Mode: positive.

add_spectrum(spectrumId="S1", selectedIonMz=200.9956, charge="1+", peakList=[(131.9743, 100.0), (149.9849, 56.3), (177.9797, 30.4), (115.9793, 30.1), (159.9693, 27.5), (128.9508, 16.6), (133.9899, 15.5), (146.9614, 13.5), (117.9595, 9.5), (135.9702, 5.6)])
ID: Reads as inorganic or metal-containing ion. RT 11.9 min.

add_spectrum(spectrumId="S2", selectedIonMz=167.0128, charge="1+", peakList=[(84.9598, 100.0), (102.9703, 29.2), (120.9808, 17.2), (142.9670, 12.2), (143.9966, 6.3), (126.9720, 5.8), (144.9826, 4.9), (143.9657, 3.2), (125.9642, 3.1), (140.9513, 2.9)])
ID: Reads as inorganic or metal-containing ion. RT 12.4 min.

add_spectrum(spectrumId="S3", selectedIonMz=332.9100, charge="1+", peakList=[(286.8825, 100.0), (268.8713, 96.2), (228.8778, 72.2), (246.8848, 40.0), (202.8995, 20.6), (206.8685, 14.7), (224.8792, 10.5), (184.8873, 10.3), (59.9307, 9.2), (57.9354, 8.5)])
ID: Reads as inorganic or metal-containing ion. RT 11.9 min.

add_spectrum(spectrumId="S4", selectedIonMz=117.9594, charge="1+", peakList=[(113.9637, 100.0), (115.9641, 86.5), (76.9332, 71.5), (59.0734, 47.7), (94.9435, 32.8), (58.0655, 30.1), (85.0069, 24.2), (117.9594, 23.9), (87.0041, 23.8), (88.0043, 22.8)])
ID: Reads as inorganic or metal-containing ion. This scan alone may not settle the call. RT 11.9 min.

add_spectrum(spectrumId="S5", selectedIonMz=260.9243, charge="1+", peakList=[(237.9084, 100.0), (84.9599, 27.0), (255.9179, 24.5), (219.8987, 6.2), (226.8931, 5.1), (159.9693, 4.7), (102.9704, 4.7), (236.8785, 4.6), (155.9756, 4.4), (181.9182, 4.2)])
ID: Reads as inorganic or metal-containing ion. RT 12.4 min.

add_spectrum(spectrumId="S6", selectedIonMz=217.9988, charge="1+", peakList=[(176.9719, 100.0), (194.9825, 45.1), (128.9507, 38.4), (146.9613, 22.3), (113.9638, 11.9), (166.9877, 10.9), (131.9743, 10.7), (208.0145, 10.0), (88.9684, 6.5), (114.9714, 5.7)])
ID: Reads as inorganic or metal-containing ion. RT 12.2 min.

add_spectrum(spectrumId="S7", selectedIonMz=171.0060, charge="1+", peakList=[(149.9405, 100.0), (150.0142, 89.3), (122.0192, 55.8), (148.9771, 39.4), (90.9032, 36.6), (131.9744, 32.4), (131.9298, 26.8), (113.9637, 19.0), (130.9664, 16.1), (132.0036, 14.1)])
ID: Reads as inorganic or metal-containing ion. RT 12.1 min.

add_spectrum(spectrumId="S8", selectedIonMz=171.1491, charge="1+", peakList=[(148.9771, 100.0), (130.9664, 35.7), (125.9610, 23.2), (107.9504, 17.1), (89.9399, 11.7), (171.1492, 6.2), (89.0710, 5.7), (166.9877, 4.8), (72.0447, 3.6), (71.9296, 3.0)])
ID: Best ion formula, uncertain: C9H19N2O+. Some main peaks are unassigned, so the spectrum may be mixed. RT 12.4 min.

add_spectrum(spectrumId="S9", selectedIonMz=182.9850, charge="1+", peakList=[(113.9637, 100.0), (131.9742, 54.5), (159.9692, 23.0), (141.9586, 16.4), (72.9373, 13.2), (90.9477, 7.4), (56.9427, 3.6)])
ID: Reads as inorganic or metal-containing ion. RT 12.5 min.

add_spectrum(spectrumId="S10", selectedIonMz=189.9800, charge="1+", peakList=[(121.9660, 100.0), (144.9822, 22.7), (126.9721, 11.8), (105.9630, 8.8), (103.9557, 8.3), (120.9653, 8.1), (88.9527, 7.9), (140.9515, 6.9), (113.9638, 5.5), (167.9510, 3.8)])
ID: Reads as inorganic or metal-containing ion. RT 12.0 min.

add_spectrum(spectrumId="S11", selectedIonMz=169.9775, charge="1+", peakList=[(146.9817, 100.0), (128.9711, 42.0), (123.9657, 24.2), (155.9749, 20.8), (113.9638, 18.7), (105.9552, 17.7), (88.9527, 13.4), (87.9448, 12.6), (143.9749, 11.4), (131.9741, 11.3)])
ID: Reads as inorganic or metal-containing ion. RT 12.4 min.

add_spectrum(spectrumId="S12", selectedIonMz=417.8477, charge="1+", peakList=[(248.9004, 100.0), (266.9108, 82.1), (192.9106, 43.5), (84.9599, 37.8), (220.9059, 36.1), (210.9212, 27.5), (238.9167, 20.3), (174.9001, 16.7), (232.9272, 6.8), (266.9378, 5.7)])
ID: Reads as inorganic or metal-containing ion. RT 12.0 min.

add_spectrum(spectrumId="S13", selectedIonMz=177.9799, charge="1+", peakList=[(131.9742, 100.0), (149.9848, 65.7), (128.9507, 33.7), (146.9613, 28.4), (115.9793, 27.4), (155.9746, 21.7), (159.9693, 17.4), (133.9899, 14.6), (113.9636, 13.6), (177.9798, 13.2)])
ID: Reads as inorganic or metal-containing ion. RT 12.1 min.

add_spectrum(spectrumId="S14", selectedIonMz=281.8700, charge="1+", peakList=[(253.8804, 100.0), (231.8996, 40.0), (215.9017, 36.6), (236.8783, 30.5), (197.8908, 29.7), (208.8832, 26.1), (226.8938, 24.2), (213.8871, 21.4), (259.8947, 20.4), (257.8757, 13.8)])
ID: Reads as inorganic or metal-containing ion. RT 12.4 min.

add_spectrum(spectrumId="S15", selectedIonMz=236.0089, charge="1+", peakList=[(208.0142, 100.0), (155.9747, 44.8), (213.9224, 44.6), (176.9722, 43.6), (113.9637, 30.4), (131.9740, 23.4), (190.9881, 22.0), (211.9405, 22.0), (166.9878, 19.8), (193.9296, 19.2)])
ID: Reads as inorganic or metal-containing ion. RT 12.3 min.

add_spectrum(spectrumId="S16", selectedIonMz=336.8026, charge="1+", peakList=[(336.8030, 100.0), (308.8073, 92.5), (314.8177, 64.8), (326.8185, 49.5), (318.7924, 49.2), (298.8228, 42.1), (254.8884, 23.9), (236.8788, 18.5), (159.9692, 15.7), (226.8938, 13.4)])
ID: Reads as inorganic or metal-containing ion. RT 12.2 min.

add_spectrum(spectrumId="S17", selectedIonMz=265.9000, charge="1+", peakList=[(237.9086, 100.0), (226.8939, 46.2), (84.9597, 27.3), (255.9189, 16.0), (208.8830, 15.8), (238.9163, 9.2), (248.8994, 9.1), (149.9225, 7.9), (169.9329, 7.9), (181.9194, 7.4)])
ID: Reads as inorganic or metal-containing ion. RT 12.5 min.

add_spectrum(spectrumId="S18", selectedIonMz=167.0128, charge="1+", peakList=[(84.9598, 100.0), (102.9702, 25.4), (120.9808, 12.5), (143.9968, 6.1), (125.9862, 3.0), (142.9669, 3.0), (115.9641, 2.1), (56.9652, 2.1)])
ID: Reads as inorganic or metal-containing ion. RT 11.9 min.

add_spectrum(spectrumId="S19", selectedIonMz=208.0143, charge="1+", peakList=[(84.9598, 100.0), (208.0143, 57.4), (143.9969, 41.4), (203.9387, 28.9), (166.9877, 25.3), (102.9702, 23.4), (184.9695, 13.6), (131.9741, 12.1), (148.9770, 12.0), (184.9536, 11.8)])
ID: Reads as inorganic or metal-containing ion. RT 12.4 min.

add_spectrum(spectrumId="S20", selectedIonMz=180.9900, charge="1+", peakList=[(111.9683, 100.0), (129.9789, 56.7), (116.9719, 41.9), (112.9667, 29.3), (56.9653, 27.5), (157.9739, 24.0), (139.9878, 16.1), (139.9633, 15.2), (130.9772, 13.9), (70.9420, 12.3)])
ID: Reads as inorganic or metal-containing ion. RT 12.0 min.

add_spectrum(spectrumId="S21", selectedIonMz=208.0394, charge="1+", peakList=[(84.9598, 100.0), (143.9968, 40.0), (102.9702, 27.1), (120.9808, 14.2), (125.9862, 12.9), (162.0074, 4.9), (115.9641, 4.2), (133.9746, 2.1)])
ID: Reads as calcium adduct ion (CaC7H10N3O2+). RT 12.0 min.

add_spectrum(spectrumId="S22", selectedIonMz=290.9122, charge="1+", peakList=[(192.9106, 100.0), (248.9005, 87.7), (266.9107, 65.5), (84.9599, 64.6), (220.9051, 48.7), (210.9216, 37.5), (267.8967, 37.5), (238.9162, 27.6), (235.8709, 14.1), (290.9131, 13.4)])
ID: Reads as inorganic or metal-containing ion. RT 12.4 min.

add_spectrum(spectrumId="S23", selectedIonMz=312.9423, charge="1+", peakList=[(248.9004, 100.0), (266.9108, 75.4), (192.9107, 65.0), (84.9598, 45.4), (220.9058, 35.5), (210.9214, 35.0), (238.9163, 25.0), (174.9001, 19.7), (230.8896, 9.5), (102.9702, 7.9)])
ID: Reads as inorganic or metal-containing ion. RT 12.0 min.

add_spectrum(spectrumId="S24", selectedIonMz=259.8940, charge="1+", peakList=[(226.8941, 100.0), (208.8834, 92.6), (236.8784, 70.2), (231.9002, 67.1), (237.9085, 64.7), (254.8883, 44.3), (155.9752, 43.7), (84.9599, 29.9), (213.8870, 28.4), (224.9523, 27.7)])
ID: Reads as inorganic or metal-containing ion. RT 12.1 min.

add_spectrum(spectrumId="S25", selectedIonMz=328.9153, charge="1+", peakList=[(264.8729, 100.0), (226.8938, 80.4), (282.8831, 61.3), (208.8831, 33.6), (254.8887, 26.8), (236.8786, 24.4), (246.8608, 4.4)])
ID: Reads as inorganic or metal-containing ion. RT 12.4 min.

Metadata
Organism: Homo sapiens
Instrument: Q Exactive
Material: saliva
Extract: 80% methanol
Time: 10:00 h
Data set: SEED - Saliva Dataset
Tags: saliva, human, SEED
Repository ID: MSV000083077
